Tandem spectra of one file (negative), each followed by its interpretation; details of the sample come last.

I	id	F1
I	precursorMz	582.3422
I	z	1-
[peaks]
116.9359   3
224.0699   3
225.9612   2
242.0800   3
294.1762   3
295.2281   6 "C18H31O3-"
296.2313   8
297.2438   100 "C18H33O3-"
522.3196   23 "C25H49NO8P- loss of C2H4O2"
-> Tentatively the lipid LPC 18:1;O (C26H52NO8P, [M+HCOO]-). Eluted at 1.3 min. Energy setting: 30.

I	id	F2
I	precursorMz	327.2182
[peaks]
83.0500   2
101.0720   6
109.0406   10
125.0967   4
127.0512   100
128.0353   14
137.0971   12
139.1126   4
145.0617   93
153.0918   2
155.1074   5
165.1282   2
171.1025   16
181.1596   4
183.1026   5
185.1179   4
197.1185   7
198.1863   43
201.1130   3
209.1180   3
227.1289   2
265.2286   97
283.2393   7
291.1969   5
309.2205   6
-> Likely formula C18H32O5 ([M-H]-, ion C18H31O5-). Much of the strong signal is not assigned to this ion. The spectrum may be mixed. Eluted at 1.2 min. Energy setting: 30.

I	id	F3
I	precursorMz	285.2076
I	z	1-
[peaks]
97.0657   21 "C6H9O-"
137.0610   13 "C8H9O2-"
155.0712   14 "C8H11O3-"
171.1391   14 "C10H19O2-"
173.0818   20 "C8H13O4-"
249.1860   19 "C16H25O2- loss of 2 H2O"
267.1957   19 "C16H27O3- loss of H2O"
281.1851   12
285.2069   100 "C16H29O4- (precursor)"
-> Likely formula C16H30O4 ([M-H]-, ion C16H29O4-). Class: Fatty Acyls. Eluted at 1.3 min. Energy setting: 30.

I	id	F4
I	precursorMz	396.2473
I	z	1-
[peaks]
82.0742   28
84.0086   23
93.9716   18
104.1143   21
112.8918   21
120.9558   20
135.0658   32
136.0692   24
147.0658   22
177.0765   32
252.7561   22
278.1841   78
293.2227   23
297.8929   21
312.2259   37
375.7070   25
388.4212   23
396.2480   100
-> Best ion formula, uncertain: C22H35O6-. The selected precursor is its M+1 isotope peak. Eluted at 1.3 min. Energy setting: 30.

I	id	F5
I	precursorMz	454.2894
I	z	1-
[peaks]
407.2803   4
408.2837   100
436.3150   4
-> The ion is C25H41O7-. The selected precursor is its M+1 isotope peak. Eluted at 1.3 min. Energy setting: 30.

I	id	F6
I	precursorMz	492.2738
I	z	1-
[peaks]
78.9588   5 "O3P-"
105.0189   4
127.0510   6
128.0544   3
145.0616   5
152.9957   44 "C3H6O5P-"
171.0060   3
171.1026   9 "C9H15O3-"
195.1388   7 "C12H19O2-"
196.0382   4
214.0486   3
277.2172   27 "C18H29O2-"
295.2278   100 "C18H31O3-"
405.2054   6 "C19H34O7P- loss of C4H9NO"
408.2833   5
424.2898   39
492.2726   6 "C23H43NO8P- (precursor)"
-> Best ion formula, uncertain: C23H43NO8P-. This ion alone may not settle the call. Eluted at 1.2 min. Energy setting: 30.

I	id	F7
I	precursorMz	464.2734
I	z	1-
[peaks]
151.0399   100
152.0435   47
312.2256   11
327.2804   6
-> Likely formula C26H40O7 ([M-H]-, ion C26H39O7-). The selected precursor is its M+1 isotope peak. Eluted at 1.3 min. Energy setting: 30.

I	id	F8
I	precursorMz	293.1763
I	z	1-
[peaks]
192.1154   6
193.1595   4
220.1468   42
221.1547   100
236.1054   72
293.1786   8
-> Formula candidates: C17H25O4- 0.89. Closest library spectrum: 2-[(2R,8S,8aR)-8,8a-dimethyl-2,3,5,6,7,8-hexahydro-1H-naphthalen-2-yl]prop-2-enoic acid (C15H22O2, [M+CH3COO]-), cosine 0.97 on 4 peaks; too weak to name it. Eluted at 1.3 min. Energy setting: 30.

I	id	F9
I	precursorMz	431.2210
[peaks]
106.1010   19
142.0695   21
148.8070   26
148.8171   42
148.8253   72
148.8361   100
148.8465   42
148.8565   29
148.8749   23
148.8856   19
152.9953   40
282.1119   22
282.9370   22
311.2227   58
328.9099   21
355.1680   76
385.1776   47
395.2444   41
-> Best ion formula, uncertain: C22H36ClO6-. This scan alone may not settle the call. Much of the strong signal is not assigned to this ion. The spectrum may be mixed. Eluted at 1.3 min. Energy setting: 30.

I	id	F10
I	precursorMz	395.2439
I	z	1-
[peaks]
103.8844   4
127.0511   8
135.0663   31 "C5H11O4-"
139.1126   3
145.0616   11
147.0659   12 "C6H11O4-"
148.8730   3
150.1958   3
171.1023   5 "C9H15O3-"
174.9557   12
177.0767   23 "C7H13O5-"
205.1599   5 "C14H21O-"
211.1337   4 "C12H19O3-"
249.2232   4
259.1703   10 "C17H23O2-"
265.2286   5
275.2034   4 "C18H27O2-"
277.1808   100 "C17H25O3-"
293.2130   16 "C18H29O3-"
311.2231   32 "C18H31O4- loss of C4H4O2"
327.2292   20
395.2439   65 "C22H35O6- (precursor)"
-> Tentatively CC(C)(C)c1cc(CCC(=O)OCC(CO)(CO)CO)cc(C(C)(C)C)c1O (C22H36O6, [M-H]-). Eluted at 1.3 min. Energy setting: 30.
Chance of each structure for C22H36O6 [M-H]-: CC(C)(C)c1cc(CCC(=O)OCC(CO)(CO)CO)cc(C(C)(C)C)c1O: 0.64; other: 0.36

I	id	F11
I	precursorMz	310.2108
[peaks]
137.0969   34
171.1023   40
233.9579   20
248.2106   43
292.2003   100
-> The ion is C18H29O4-. The selected precursor is its M+1 isotope peak. Eluted at 1.3 min. Energy setting: 30.

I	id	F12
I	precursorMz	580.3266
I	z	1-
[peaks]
171.1027   7 "C9H15O3-"
224.0692   3
242.0799   3
277.2173   14 "C18H29O2-"
295.2278   100 "C18H31O3-"
520.3044   17 "C25H47NO8P- loss of C2H4O2"
-> Tentatively the lipid LPC 18:2;O (C26H50NO8P, [M+HCOO]-). Eluted at 1.2 min. Energy setting: 30.

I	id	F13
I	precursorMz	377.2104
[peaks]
78.9589   100 "O3P-"
79.0532   3
96.9692   4
163.9807   3
198.2445   3
208.1230   3
265.1473   15
-> Best ion formula, uncertain: C18H34O6P-. Eluted at 1.3 min. Energy setting: 30.

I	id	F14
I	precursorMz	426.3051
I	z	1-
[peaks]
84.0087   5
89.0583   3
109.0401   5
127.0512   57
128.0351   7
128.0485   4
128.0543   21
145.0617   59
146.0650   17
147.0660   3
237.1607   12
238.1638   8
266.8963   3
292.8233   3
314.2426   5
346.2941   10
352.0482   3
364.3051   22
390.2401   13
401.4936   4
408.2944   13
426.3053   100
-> Likely formula C23H42N2O5 ([M-H]-, ion C23H41N2O5-). Class: Carboxylic acids and derivatives. The selected precursor is its M+1 isotope peak. Eluted at 1.3 min. Energy setting: 30.

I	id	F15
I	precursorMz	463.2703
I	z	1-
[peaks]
112.9850   2
151.0399   100 "C8H7O3-"
261.1494   3
293.2118   3
311.2228   11 "C18H31O4-"
-> Likely formula C26H40O7 ([M-H]-, ion C26H39O7-). Eluted at 1.3 min. Energy setting: 30.

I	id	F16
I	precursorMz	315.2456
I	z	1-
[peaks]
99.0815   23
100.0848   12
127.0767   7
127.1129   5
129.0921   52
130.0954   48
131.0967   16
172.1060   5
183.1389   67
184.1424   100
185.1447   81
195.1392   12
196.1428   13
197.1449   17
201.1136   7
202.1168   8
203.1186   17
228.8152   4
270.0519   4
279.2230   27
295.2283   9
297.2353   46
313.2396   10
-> Best ion formula, uncertain: C18H33O4-. The selected precursor is its M+2 isotope peak. The spectrum may be mixed. Eluted at 1.3 min. Energy setting: 30.

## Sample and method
Source: Helicoverpa armigera
MS platform: Thermo Fusion Tribrid Orbitrap
Study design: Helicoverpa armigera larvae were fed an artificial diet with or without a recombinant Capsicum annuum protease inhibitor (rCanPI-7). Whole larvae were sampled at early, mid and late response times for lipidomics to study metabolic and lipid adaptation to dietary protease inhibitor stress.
Run details: medium: artificial diet; time: late response (48 h); material: whole larvae; method: negative mode; treatment: artificial diet with rCanPI-7 protease inhibitor
Study: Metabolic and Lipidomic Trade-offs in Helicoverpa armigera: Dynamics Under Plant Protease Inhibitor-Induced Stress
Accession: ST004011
